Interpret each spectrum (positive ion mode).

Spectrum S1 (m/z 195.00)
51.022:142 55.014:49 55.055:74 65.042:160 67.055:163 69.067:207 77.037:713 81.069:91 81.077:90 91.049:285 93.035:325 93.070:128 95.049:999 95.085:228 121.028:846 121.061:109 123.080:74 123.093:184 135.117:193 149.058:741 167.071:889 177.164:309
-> No confident match or formula. Retention time: 1097 s.

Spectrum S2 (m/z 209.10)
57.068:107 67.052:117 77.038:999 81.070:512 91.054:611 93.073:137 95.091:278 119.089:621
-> Reads as inorganic or metal-containing ion. A better scan would help confirm this. Retention time: 1097 s.

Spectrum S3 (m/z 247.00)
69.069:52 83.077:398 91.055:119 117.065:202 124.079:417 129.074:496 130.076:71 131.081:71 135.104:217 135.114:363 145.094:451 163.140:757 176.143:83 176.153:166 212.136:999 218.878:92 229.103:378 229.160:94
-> Reads as inorganic or metal-containing ion. A better scan would help confirm this. Retention time: 1098 s.

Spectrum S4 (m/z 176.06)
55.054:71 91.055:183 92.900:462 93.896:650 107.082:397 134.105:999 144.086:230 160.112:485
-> Unknown. Retention time: 1098 s.

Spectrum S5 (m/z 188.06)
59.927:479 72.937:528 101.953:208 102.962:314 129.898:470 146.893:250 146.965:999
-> Reads as inorganic or metal-containing ion. A better scan would help confirm this. Retention time: 1098 s.

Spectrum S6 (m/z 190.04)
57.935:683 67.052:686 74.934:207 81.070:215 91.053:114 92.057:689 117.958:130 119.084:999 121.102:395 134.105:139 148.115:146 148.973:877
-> Reads as inorganic or metal-containing ion. A better scan would help confirm this. Retention time: 1098 s.

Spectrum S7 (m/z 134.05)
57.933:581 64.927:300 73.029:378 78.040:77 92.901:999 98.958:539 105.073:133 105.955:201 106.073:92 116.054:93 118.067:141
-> Reads as inorganic or metal-containing ion. Retention time: 1098 s.

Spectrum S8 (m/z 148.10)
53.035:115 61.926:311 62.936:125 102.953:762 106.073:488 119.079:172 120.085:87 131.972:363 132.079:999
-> Reads as inorganic or metal-containing ion. A better scan would help confirm this. Retention time: 1098 s.

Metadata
Sample origin: Mus musculus
Acquired on: ABI Sciex 5600 TripleTOF
Study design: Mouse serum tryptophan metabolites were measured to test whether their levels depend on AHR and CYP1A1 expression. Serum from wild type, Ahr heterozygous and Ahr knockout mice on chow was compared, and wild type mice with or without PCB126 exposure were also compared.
Run details: material: serum; genotype: wild type; treatment: PCB126; chromatography: Reversed phase; ACQUITY UPLC BEH C18 (100 x 2.1mm,1.7um)
Study: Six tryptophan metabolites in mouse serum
